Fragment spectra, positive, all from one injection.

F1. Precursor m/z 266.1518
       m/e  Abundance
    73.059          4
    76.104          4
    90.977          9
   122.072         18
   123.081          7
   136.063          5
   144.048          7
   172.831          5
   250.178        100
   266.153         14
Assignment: Best ion formula, uncertain: C13H25KNO2+. This ion alone may not settle the call. Some main peaks are unassigned, so the spectrum may be mixed. RT = 4.2 min

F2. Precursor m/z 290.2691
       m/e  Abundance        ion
    56.050          5   C3H6N+
    57.070          4    C4H9+
    58.066          7   C3H8N+
    71.086          2   C5H11+
    74.060          8  C3H8NO+
    81.070          1
    86.060          1
    88.076          8 C4H10NO+
    90.977          6
    93.070          1
    97.065          2   C6H9O+
   109.101          1
   111.080          2
   118.086          4 C5H12NO2+
   122.082          9 C4H12NO3+
   182.973          1
   226.180          4
   227.184          2
   242.248         42 C15H32NO+ loss of CH4O2
   243.252          8
   250.178          6
   261.172          1
   290.269        100 C16H36NO3+ precursor
Assignment: Ion C16H36NO3+, likely [M+H]+ of C16H35NO3; structure open. Class: Organonitrogen compounds. RT = 4.2 min.
Possible structures for C16H35NO3 [M+H]+ (probability): N,N-bis(2-hydroxyethyl)dodecan-1-amine oxide, CCCCCCCCCCCC[N+]([O-])(CCO)CCO (0.49) | not listed (0.51)

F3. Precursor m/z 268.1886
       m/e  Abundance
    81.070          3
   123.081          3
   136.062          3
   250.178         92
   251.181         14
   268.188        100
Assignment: Losses from the precursor: H2O to 250.178. Formula candidates: C13H27NNaO3+, score 0.23. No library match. RT = 4.2 min

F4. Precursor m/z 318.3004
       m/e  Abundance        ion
    64.051          3
    70.065          5   C4H8N+
    79.055          4    C6H7+
    81.070          6    C6H9+
    88.076          6 C4H10NO+
    90.977          6
    95.049          5   C6H7O+
    95.086          6   C7H11+
    97.065          9   C6H9O+
   102.091         11 C5H12NO+
   109.101          5   C8H13+
   121.008          4
   121.057          4
   137.096          5  C9H13O+
   145.101          5
   154.840          4
   183.824          4
   189.781          4
   202.858          4
   256.264         51 C16H34NO+ loss of C2H6O2
   257.267         14
   277.141          5
   278.144          5
   301.217          9
   318.301        100 C18H40NO3+ precursor
Assignment: Ion C18H40NO3+, likely [M+H]+ of C18H39NO3; structure open. RT = 4.2 min

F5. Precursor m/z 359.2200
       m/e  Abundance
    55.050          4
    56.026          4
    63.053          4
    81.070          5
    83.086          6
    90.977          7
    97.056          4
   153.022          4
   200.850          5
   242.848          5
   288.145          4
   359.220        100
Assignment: Best ion formula, uncertain: C20H32NaO4+. RT = 4.3 min

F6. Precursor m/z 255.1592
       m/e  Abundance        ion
    57.070          8    C4H9+
    89.060          4
    95.086          5   C7H11+
   107.086          5   C8H11+
   109.101         18   C8H13+
   125.097          6  C8H13O+
   137.096          8  C9H13O+
   139.076         14 C8H11O2+
   149.133         11  C11H17+
   151.112          3
   151.148         11  C11H19+
   153.091          3
   167.086          3
   167.143          9 C11H19O+ loss of C3H4O3
   191.144          4
   195.139        100 C12H19O2+ loss of C2H4O2
   196.142         14
   239.150          3
   255.159         10 C14H23O4+ precursor
Assignment: Ion C14H23O4+, likely [M+H]+ of C14H22O4; structure open. RT = 4.2 min

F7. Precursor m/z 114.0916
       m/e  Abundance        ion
    55.055          6 C4H7+ loss of C2H5NO
    56.050          2 C3H6N+ loss of C3H6O
    58.066          5 C3H8N+ loss of C3H4O
    62.024          2
    68.050          3 C4H6N+ loss of C2H6O
    69.034          4 C4H5O+ loss of C2H7N
    69.070          6 C5H9+ loss of CH3NO
    70.065         18 C4H8N+ loss of C2H4O
    71.029         32
    72.028          6
    72.081         38 C4H10N+ loss of C2H2O
    72.937          6
    74.097          1
    79.054          6 C6H7+ loss of H2O + NH3
    80.035          4
    85.076          3
    86.060          2 C4H8NO+ loss of C2H4
    86.084          3
    90.948          2
    91.889          1
    96.081         18 C6H10N+ loss of H2O
    97.065          4 C6H9O+ loss of NH3
    97.084          2
    98.097          6
   100.024          1
   114.092        100 C6H12NO+ precursor
Assignment: Ion C6H12NO+, likely [M+H]+ of C6H11NO; structure open. RT = 4.3 min.
Possible structures for C6H11NO [M+H]+ (probability): 3-iminohexan-2-one, CCCC(=N)C(C)=O (0.08) | 2-Acetylpyrrolidine, CC(=O)C1CCCN1 (0.05) | 5-iminohexan-2-one, CC(=N)CCC(C)=O (0.03) | not listed (0.84)

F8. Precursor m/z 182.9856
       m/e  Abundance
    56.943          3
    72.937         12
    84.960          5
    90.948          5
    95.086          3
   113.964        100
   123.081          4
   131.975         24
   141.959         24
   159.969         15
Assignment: Reads as inorganic or metal-containing ion. RT = 4.2 min

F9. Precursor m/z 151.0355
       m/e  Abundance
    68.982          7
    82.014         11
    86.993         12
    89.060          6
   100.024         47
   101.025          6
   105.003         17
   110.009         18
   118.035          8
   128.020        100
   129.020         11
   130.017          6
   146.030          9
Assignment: Likely magnesium adduct ion: MgC5H7N2O2+. RT = 4.3 min

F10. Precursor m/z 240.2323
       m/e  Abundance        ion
    55.055          4    C4H7+
    57.070          3    C4H9+
    69.070          4    C5H9+
    81.070          5    C6H9+
    83.086         11   C6H11+
    84.960          5
    85.065          4   C5H9O+
    90.977          4
    95.085         17   C7H11+
    97.065          4   C6H9O+
    97.101          7   C7H13+
   100.112          8  C6H14N+
   107.086          5   C8H11+
   109.102         10   C8H13+
   121.102          6   C9H13+
   123.081          7  C8H11O+
   123.117          4   C9H15+
   130.087          5
   130.923          4
   139.113          4  C9H15O+
   151.964          4
   157.833          4
   159.853          4
   163.148          6 C12H19+ loss of C3H11NO
   171.982          4
   177.980          5
   180.991          3
   183.175          4 C12H23O+ loss of C3H7N
   207.139          4
   216.951          5
   222.898          3
   234.961          5
   240.232        100 C15H30NO+ precursor
Assignment: Ion C15H30NO+, likely [M+H]+ of C15H29NO; structure open. RT = 4.2 min

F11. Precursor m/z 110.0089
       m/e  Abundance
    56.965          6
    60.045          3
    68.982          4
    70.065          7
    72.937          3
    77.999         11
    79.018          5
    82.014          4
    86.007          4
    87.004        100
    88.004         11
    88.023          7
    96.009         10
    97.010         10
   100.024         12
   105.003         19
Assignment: Likely magnesium adduct ion: MgC3H4NO2+. RT = 4.2 min

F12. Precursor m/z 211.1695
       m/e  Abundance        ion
    55.055         23    C4H7+
    57.070         11    C4H9+
    67.055         38    C5H7+
    69.070         31    C5H9+
    71.049         14   C4H7O+
    73.065         10   C4H9O+
    79.054         14    C6H7+
    80.948         12
    81.070         51    C6H9+
    83.086         40   C6H11+
    88.076         22
    88.953          8
    91.054         16    C7H7+
    93.070         26    C7H9+
    95.086        100   C7H11+
    97.065         14   C6H9O+
    97.101         38   C7H13+
    99.081          8  C6H11O+
   105.070         15    C8H9+
   107.086         23   C8H11+
   109.101         61   C8H13+
   111.081         11  C7H11O+
   119.086         41
   121.101         18 C9H13+ loss of C4H10O2
   123.081         13 C8H11O+ loss of C5H12O
   133.102         33 C10H13+ loss of C3H10O2
   135.117         12 C10H15+ loss of C3H8O2
   137.097         16 C9H13O+ loss of C4H10O
   141.055          7
   147.117         19 C11H15+ loss of C2H8O2
   149.132         19 C11H17+ loss of C2H6O2
   151.112         11 C10H15O+ loss of C3H8O
   151.148         11 C11H19+ loss of C2H4O2
   175.149         64 C13H19+ loss of 2 H2O
   193.160         26 C13H21O+ loss of H2O
   211.169         10 C13H23O2+ precursor
Assignment: Likely the lipid FA 13:1;O (C13H24O3, [M+H-H2O]+). RT = 4.2 min

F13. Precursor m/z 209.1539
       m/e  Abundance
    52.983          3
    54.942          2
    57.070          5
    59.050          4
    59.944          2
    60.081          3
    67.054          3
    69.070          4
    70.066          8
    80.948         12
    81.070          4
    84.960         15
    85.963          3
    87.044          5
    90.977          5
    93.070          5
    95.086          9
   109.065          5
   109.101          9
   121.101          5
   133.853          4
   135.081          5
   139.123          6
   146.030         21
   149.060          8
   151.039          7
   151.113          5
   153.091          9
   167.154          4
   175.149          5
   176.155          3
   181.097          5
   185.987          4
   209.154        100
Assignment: Losses from the precursor: C4H8 to 153.091. By mass alone: 167.154 C10H19N2+, 139.123 C8H15N2+, 135.081 C9H11O+, 121.101 C9H13+, 109.101 C8H13+, 109.065 C7H9O+, 95.086 C7H11+, 93.070 C7H9+, 87.044 C4H7O2+, 81.070 C6H9+, 69.070 C5H9+, 67.054 C5H7+, 59.050 C3H7O+, 57.070 C4H9+. Formula: undetermined. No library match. RT = 4.3 min

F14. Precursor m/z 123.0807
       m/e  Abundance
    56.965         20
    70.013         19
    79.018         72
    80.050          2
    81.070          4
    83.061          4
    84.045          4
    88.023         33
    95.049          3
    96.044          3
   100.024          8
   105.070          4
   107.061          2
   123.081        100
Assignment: Ion C8H11O+, likely [M+H]+ of C8H10O; structure open. RT = 4.2 min

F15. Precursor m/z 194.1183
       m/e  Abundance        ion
    58.066         16   C3H8N+
    59.050          5   C3H7O+
    82.933          6
    83.930          8
    89.060         55
    93.070          8    C7H9+
   107.086         11 C8H11+ loss of C3H5NO2
   109.102          5 C8H13+ loss of C3H3NO2
   109.959          7
   112.007          6
   113.941          5
   113.964          8
   119.951         14
   121.102         11 C9H13+ loss of C2H3NO2
   124.087          7
   125.965         15
   126.973         15
   130.017         22
   131.952         15
   133.087         13
   135.044         42 C8H7O2+ loss of C3H9N
   135.117         65 C10H15+ loss of CHNO2
   136.121          7
   137.097         10 C9H13O+ loss of C2H3NO
   138.067         12 C8H10O2+•
   140.952          5
   141.971         12
   142.979         10
   144.983         10
   149.060          5 C9H9O2+ loss of C2H7N
   149.962         23
   154.968          5
   170.974         14
   172.978         14
   176.082          5
   194.118        100 C11H16NO2+ precursor
Assignment: Best ion formula, uncertain: C11H16NO2+. This scan alone may not settle the call. RT = 4.4 min

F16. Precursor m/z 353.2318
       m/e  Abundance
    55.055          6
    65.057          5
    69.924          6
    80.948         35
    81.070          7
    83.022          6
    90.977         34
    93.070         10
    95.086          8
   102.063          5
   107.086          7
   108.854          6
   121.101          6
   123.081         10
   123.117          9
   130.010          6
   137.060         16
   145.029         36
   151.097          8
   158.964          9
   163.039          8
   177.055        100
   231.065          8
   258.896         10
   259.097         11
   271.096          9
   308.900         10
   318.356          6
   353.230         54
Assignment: By mass alone: 151.097 C6H15O4+, 137.060 C8H9O2+, 123.117 C9H15+, 123.081 C8H11O+, 121.101 C9H13+, 107.086 C8H11+, 95.086 C7H11+, 93.070 C7H9+, 81.070 C6H9+, 55.055 C4H7+. Formula: undetermined. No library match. RT = 4.3 min
